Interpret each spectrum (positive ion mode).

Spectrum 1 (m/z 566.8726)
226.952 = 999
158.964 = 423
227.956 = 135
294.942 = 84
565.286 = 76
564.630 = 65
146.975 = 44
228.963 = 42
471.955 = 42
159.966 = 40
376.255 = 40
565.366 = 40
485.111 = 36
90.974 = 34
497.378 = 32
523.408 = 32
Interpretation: Likely inorganic or metal-containing ion. Confidence 0.80. RT 39.4 min.

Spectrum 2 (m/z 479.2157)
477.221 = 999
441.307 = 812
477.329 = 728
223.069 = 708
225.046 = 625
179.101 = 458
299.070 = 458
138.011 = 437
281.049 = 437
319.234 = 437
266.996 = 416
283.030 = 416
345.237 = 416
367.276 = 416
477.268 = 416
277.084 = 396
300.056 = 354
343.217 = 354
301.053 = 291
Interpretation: Likely siloxane background ion. A better scan would help confirm this. Confidence 0.93. RT 39.5 min.

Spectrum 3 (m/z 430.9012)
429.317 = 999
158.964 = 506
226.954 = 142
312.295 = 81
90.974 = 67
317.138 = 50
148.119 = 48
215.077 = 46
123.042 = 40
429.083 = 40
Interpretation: Likely inorganic or metal-containing ion. A better scan would help confirm this. Confidence 0.76. RT 39.3 min.

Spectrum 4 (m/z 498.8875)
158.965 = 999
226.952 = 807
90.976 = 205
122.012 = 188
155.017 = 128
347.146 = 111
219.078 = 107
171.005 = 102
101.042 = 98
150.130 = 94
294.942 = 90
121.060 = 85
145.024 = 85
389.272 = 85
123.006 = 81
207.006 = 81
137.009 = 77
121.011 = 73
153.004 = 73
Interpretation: Likely inorganic or metal-containing ion. Confidence 0.80. RT 39.3 min.

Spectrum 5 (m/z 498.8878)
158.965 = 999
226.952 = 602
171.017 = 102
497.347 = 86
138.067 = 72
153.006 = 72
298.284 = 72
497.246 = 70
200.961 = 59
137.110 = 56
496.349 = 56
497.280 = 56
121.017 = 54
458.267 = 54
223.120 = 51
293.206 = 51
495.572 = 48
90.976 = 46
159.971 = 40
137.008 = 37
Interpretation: Likely inorganic or metal-containing ion. Confidence 0.80. RT 39.5 min.

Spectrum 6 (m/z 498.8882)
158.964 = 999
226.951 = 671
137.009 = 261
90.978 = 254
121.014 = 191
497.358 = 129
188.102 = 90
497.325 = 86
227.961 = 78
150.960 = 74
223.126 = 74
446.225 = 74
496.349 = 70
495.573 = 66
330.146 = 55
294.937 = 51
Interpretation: Likely inorganic or metal-containing ion. Confidence 0.80. RT 39.4 min.

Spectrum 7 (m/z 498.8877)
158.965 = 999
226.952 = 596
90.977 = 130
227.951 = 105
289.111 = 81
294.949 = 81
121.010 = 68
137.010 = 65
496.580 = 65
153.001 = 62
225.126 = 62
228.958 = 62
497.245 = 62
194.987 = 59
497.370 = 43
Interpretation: Likely inorganic or metal-containing ion. Confidence 0.80. RT 39.1 min.

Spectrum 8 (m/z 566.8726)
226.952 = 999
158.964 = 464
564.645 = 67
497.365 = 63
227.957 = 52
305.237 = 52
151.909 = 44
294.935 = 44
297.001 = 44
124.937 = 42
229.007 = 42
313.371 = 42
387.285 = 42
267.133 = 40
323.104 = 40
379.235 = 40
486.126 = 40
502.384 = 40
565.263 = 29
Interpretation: Likely inorganic or metal-containing ion. Confidence 0.80. RT 39.4 min.

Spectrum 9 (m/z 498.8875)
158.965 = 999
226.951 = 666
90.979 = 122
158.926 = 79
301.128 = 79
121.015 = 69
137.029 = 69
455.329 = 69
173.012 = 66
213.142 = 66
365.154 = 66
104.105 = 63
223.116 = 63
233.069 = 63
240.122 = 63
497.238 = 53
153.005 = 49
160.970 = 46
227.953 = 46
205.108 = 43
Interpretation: Likely inorganic or metal-containing ion. Confidence 0.80. RT 39.5 min.

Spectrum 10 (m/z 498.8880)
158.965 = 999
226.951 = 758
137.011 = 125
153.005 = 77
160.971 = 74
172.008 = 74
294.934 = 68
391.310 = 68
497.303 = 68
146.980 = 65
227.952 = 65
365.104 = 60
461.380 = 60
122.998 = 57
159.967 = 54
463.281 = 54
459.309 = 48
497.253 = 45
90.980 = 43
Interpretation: Likely inorganic or metal-containing ion. Confidence 0.80. RT 39.3 min.

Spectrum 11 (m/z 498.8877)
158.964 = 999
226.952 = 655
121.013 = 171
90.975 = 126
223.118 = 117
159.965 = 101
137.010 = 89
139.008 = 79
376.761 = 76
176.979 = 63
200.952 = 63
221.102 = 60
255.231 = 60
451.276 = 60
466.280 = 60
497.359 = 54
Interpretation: Likely inorganic or metal-containing ion. Confidence 0.80. RT 39.2 min.

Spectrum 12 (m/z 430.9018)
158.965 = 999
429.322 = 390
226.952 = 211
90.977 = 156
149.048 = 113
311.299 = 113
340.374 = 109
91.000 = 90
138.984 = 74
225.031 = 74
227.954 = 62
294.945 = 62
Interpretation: Likely inorganic or metal-containing ion. Confidence 0.80. RT 39.3 min.

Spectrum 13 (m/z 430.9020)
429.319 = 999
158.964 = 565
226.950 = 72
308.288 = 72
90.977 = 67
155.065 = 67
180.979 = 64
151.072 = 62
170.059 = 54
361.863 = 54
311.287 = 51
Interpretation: Likely inorganic or metal-containing ion. A better scan would help confirm this. Confidence 0.78. RT 39.3 min.

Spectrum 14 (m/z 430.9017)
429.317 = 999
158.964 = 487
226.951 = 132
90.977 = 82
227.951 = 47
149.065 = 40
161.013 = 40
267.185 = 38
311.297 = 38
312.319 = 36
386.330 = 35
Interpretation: Likely inorganic or metal-containing ion. A better scan would help confirm this. Confidence 0.78. RT 39.3 min.

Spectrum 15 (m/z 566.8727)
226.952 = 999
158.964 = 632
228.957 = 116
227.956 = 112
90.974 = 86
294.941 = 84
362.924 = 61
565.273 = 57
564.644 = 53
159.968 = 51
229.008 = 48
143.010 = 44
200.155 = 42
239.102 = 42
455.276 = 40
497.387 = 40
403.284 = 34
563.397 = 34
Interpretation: Likely inorganic or metal-containing ion. Confidence 0.80. RT 39.5 min.

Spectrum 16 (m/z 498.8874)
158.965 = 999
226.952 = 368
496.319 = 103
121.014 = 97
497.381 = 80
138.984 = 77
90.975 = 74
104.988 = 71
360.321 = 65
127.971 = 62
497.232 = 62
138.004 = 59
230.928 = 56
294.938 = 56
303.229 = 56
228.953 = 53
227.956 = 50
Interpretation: Likely inorganic or metal-containing ion. Confidence 0.80. RT 39.1 min.

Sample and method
Sample origin: Pseudomonas aeruginosa
Acquired on: maXis
Preparation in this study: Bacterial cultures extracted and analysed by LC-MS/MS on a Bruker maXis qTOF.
This injection: strain: PAO1; genotype: wild type
Dataset: Paeruginosa PAO1 - PhzF2 metabolomics
